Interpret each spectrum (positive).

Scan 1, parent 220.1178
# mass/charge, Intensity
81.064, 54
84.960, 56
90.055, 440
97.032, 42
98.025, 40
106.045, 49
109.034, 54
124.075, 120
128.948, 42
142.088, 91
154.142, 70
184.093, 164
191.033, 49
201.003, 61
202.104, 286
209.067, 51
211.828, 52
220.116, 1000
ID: By mass alone: 90.055 C3H8NO2+. Formula: undetermined. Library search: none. Elutes at 0.6 min.

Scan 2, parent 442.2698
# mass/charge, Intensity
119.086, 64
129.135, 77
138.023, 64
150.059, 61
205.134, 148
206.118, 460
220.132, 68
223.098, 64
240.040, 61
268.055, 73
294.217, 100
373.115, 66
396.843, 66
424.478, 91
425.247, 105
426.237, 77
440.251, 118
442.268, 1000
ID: Best ion formula, uncertain: C25H36N3O4+. Estimated probability 0.66. Elutes at 2.5 min.
Peak formulas, by exact mass: 442.268 precursor; 426.237 C24H32N3O4+; 425.247 C25H33N2O4+; 294.217 C16H28N3O2+; 223.098 C12H15O4+; 206.118 C12H16NO2+; 205.134 C12H17N2O+; 119.086 C9H11+

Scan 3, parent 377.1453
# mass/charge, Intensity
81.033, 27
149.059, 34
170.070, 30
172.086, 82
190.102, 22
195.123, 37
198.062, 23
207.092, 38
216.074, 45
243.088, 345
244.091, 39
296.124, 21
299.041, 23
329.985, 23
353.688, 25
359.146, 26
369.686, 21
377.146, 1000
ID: Tentatively Riboflavin, Cc1cc2nc3c(=O)[nH]c(=O)nc-3n(CC(O)C(O)C(O)CO)c2cc1C (C17H20N4O6, [M+H]+). Likely class: Pteridines and derivatives. Estimated probability 0.56. Elutes at 2.3 min.
Peak formulas, by exact mass: 377.146 precursor; 296.124 C13H18N3O5+; 207.092 C14H11N2+; 149.059 C9H9O2+
Structure candidates for C17H20N4O6 [M+H]+, most likely first: Riboflavin, Cc1cc2nc3c(=O)[nH]c(=O)nc-3n(CC(O)C(O)C(O)CO)c2cc1C, p=0.56; Cc1ccc2c(nc3c(=O)[nH]c(=O)nc-3n2CC(O)C(O)C(O)CO)c1C, p=0.10; Cc1cc2nc3c(=O)n(O)c(=O)nc-3n(CC(O)C(O)CCO)c2cc1C (in silico), p=0.03; other, p=0.31

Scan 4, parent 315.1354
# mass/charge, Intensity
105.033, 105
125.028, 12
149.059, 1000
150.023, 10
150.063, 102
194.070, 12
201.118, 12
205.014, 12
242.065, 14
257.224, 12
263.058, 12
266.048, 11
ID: Candidate ion formulas, none certain: C17H19N2O4+ (score 0.33, explains 75%). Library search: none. Elutes at 1.9 min.

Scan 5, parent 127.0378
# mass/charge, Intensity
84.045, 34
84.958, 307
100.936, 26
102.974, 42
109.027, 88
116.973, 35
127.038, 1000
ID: Reads as inorganic or metal-containing ion. Estimated probability 0.80. Elutes at 0.6 min.

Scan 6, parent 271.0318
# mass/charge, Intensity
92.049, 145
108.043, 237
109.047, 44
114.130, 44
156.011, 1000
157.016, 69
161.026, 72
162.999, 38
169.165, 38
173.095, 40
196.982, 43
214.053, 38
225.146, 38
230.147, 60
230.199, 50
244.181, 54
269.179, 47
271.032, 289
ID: Tentatively sulfamethizole, Cc1nnc(NS(=O)(=O)c2ccc(N)cc2)s1 (C9H10N4O2S2, [M+H]+). A better scan would help confirm this. Estimated probability 0.62. Elutes at 2.1 min.
Peak formulas, by exact mass: 271.032 precursor; 156.011 C6H6NO2S+; 92.049 C6H6N+
Structure candidates for C9H10N4O2S2 [M+H]+, most likely first: sulfamethizole, Cc1nnc(NS(=O)(=O)c2ccc(N)cc2)s1, p=0.62; other, p=0.38

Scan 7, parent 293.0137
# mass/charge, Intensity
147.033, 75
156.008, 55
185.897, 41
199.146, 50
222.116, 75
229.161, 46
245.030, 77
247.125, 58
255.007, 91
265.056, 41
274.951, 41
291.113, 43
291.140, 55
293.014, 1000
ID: Best ion formula, uncertain: C9H10N4NaO2S2+. A better scan would help confirm this. Elutes at 2.2 min.

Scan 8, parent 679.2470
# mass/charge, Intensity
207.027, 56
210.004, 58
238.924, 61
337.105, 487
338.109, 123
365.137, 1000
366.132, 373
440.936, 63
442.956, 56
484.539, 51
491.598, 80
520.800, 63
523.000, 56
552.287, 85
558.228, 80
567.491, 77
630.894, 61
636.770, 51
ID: Formula: undetermined. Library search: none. Elutes at 1.3 min.

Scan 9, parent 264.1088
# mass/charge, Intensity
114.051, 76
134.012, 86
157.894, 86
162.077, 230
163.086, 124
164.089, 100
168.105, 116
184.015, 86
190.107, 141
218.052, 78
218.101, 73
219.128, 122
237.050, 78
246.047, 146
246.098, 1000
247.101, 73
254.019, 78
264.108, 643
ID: Mass differences fit H2O to 246.098. Formula: undetermined. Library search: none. Elutes at 0.5 min.

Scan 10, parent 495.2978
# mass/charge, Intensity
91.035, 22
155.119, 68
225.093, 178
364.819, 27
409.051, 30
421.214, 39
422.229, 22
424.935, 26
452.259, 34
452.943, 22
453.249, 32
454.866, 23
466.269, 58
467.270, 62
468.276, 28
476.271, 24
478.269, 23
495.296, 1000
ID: C28H39N4O4+; most likely C28H38N4O4 as [M+H]+. No structure assigned. A better scan would help confirm this. Estimated probability 0.91. Elutes at 2.3 min.
Peak formulas, by exact mass: 495.296 precursor; 478.269 C28H36N3O4+; 467.270 C26H35N4O4+; 466.269 C27H36N3O4+; 453.249 C25H33N4O4+; 421.214 C25H29N2O4+; 225.093 C15H13O2+; 155.119 C8H15N2O+
Structure candidates for C28H38N4O4 [M+H]+, most likely first: O=C1CC(c2ccc(O)cc2)NCCCNCCCCN(C(=O)C=Cc2ccc(O)cc2)CCCN1, p=0.08; O=C1CC2NCCCNCCCCN(CCCN1)C(=O)CCc1ccc(O)c(c1)Oc1ccc2cc1 (in silico), p=0.08; other, p=0.84

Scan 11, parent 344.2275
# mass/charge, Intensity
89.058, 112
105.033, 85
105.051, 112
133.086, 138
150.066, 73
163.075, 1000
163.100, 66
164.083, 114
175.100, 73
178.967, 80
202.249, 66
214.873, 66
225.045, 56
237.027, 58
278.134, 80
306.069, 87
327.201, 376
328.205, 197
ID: Likely heptaethylene glycol, OCCOCCOCCOCCOCCOCCOCCO (C14H30O8, [M+NH4]+). A better scan would help confirm this. Estimated probability 0.88. Elutes at 2.1 min.
Peak formulas, by exact mass: 327.201 C14H31O8+; 163.075 C10H11O2+; 133.086 C6H13O3+ (*CCOCCOCCO); 105.033 C7H5O+
Structure candidates for C14H30O8 [M+NH4]+, most likely first: heptaethylene glycol, OCCOCCOCCOCCOCCOCCOCCO, p=0.88; other, p=0.12

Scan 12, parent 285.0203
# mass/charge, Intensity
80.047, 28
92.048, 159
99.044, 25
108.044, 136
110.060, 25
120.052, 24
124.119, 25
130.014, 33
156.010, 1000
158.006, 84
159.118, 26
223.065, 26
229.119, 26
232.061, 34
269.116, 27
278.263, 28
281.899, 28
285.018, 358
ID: Tentatively Sulfachloropyridazine, Nc1ccc(S(=O)(=O)Nc2ccc(Cl)nn2)cc1 (C10H9ClN4O2S, [M+H]+). Likely class: Benzene and substituted derivatives. A better scan would help confirm this. Estimated probability 0.52. Elutes at 2.5 min.
Structure candidates for C10H9ClN4O2S [M+H]+, most likely first: Sulfachloropyridazine, Nc1ccc(S(=O)(=O)Nc2ccc(Cl)nn2)cc1, p=0.52; Sulfaclozine, Nc1ccc(S(=O)(=O)Nc2cncc(Cl)n2)cc1, p=0.30; sulfachlorpyrazine, Nc1ccc(S(=O)(=O)Nc2cnc(Cl)cn2)cc1, p=0.03; other, p=0.15

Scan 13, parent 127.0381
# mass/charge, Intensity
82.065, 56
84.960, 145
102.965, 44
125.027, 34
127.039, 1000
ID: Best ion formula, uncertain: C6H7O3+. A better scan would help confirm this. Elutes at 0.7 min.

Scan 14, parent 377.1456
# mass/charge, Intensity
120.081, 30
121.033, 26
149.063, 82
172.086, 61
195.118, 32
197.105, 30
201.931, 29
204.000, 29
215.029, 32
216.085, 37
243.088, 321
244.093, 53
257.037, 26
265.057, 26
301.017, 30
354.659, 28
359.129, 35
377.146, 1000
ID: Tentatively Riboflavin, Cc1cc2nc3c(=O)[nH]c(=O)nc-3n(CC(O)C(O)C(O)CO)c2cc1C (C17H20N4O6, [M+H]+). Estimated probability 0.56. Elutes at 2.3 min.
Peak formulas, by exact mass: 377.146 precursor; 265.057 C10H9N4O5+; 215.029 C7H7N2O6+; 197.105 C8H13N4O2+; 195.118 C15H15+; 172.086 C10H10N3+; 120.081 C8H10N+
Structure candidates for C17H20N4O6 [M+H]+, most likely first: Riboflavin, Cc1cc2nc3c(=O)[nH]c(=O)nc-3n(CC(O)C(O)C(O)CO)c2cc1C, p=0.56; Cc1ccc2c(nc3c(=O)[nH]c(=O)nc-3n2CC(O)C(O)C(O)CO)c1C, p=0.11; Cc1ccc2nc3c(=O)[nH]c(=O)nc-3n(CC(O)C(O)C(O)CO)c2c1C, p=0.03; other, p=0.30

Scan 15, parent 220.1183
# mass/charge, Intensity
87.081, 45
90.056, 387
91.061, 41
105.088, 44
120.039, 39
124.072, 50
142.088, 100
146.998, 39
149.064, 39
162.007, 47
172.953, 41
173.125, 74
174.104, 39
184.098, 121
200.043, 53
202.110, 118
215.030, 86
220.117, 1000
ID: Tentatively pantothenic acid, CC(C)(CO)C(O)C(=O)NCCC(=O)O (C9H17NO5, [M+H]+). Estimated probability 0.56. Elutes at 0.6 min.
Peak formulas, by exact mass: 220.117 precursor; 202.110 C9H16NO4+; 184.098 C9H14NO3+; 142.088 C7H12NO2+; 90.056 C3H8NO2+; 87.081 C5H11O+
Structure candidates for C9H17NO5 [M+H]+, most likely first: pantothenic acid, CC(C)(CO)C(O)C(=O)NCCC(=O)O, p=0.56; other, p=0.44

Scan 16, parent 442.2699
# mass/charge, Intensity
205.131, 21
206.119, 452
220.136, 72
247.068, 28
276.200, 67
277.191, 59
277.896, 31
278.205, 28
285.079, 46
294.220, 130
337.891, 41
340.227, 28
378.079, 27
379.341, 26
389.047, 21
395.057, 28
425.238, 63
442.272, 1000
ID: Best ion formula, uncertain: C25H36N3O4+. A better scan would help confirm this. Estimated probability 0.78. Elutes at 2.6 min.
Peak formulas, by exact mass: 442.272 precursor; 340.227 C22H30NO2+; 277.191 C16H25N2O2+; 206.119 C12H16NO2+

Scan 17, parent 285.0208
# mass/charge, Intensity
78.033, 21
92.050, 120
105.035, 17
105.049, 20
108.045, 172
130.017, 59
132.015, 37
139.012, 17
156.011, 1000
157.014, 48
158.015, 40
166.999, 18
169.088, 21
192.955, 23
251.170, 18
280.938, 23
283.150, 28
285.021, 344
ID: Likely Sulfachloropyridazine, Nc1ccc(S(=O)(=O)Nc2ccc(Cl)nn2)cc1 (C10H9ClN4O2S, [M+H]+). Likely class: Benzene and substituted derivatives. Estimated probability 0.88. Elutes at 2.5 min.
Peak formulas, by exact mass: 285.021 precursor; 156.011 C6H6NO2S+ (*S(=O)(=O)c1ccc(N)cc1); 130.017 C4H5ClN3+ (*Nc1ccc(Cl)nn1); 108.045 C6H6NO+; 92.050 C6H6N+ (*c1ccc(N)cc1)
Structure candidates for C10H9ClN4O2S [M+H]+, most likely first: Sulfachloropyridazine, Nc1ccc(S(=O)(=O)Nc2ccc(Cl)nn2)cc1, p=0.88; Sulfaclozine, Nc1ccc(S(=O)(=O)Nc2cncc(Cl)n2)cc1, p=0.04; other, p=0.08

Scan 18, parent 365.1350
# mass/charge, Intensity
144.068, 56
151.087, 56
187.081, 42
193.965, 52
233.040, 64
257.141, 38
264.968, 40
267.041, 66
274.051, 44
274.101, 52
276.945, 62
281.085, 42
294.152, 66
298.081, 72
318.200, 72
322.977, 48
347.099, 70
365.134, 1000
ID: Best ion formula, uncertain: C20H22NaO5+. This ion alone may not settle the call. Elutes at 0.6 min.

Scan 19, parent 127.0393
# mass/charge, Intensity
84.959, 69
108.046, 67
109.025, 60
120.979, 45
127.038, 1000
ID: Best ion formula, uncertain: C6H7O3+. Elutes at 1.5 min.

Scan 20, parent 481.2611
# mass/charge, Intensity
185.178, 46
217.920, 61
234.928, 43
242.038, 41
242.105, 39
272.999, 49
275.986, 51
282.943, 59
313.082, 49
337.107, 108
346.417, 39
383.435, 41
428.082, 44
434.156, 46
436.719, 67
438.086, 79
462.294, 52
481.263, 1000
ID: Composition C20H42NaO11+; not identified further. This ion alone may not settle the call. Elutes at 2.6 min.

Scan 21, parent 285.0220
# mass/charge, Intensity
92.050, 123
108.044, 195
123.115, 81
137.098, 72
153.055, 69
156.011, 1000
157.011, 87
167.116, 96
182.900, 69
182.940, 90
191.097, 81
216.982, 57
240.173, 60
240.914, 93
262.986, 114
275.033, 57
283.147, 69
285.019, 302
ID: [M+H]+ of C10H9ClN4O2S; a weak lead is Sulfaclozine, Nc1ccc(S(=O)(=O)Nc2cncc(Cl)n2)cc1 or something close to it. Likely class: Benzene and substituted derivatives. Estimated probability 0.57. Elutes at 2.5 min.
Peak formulas, by exact mass: 285.019 precursor; 156.011 C6H6NO2S+; 108.044 C6H6NO+; 92.050 C6H6N+
Structure candidates for C10H9ClN4O2S [M+H]+, most likely first: Sulfachloropyridazine, Nc1ccc(S(=O)(=O)Nc2ccc(Cl)nn2)cc1, p=0.30; Sulfaclozine, Nc1ccc(S(=O)(=O)Nc2cncc(Cl)n2)cc1, p=0.20; other, p=0.50

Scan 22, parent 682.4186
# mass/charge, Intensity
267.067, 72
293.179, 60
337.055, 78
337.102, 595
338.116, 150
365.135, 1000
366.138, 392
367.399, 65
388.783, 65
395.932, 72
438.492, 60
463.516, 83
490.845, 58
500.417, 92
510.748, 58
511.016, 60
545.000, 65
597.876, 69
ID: Formula: undetermined. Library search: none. Elutes at 2.8 min.

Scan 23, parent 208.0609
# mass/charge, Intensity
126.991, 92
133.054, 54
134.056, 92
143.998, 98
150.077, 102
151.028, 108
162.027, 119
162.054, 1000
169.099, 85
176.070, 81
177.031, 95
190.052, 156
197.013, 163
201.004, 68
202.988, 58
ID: Composition C10H10NO4+; not identified further. A better scan would help confirm this. Elutes at 1.6 min.

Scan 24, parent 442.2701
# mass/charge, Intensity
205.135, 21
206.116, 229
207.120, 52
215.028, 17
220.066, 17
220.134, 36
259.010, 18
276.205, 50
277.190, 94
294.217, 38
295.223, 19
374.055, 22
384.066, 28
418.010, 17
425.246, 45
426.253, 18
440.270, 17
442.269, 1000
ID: Best ion formula, uncertain: C25H36N3O4+. Elutes at 2.6 min.

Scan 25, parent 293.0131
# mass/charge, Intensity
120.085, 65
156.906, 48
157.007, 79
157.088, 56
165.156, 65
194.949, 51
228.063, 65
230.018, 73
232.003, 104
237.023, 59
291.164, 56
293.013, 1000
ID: Likely sulfamethizole, Cc1nnc(NS(=O)(=O)c2ccc(N)cc2)s1 or a close isomer (C9H10N4O2S2, [M+Na]+). A better scan would help confirm this. Estimated probability 0.71. Elutes at 2.2 min.
Peak formulas, by exact mass: 293.013 precursor; 237.023 C7H10N4NaS2+; 157.007 C5H5N2O2S+
Structure candidates for C9H10N4O2S2 [M+Na]+, most likely first: sulfamethizole, Cc1nnc(NS(=O)(=O)c2ccc(N)cc2)s1, p=0.21; other, p=0.79

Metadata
Organism or sample type: Homo sapiens
MS platform: impact
Study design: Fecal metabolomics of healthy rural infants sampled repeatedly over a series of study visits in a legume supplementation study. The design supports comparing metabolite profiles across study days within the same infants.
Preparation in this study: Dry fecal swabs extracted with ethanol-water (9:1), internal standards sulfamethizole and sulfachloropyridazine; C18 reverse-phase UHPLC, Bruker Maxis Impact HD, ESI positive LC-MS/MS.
Clinical group: healthy
Material: feces
Time: day 0
Extract: ethanol-water (9:1)
Method: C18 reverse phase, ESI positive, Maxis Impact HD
Dataset: Malawi Legume Study
Tags: Stool, metabolomics
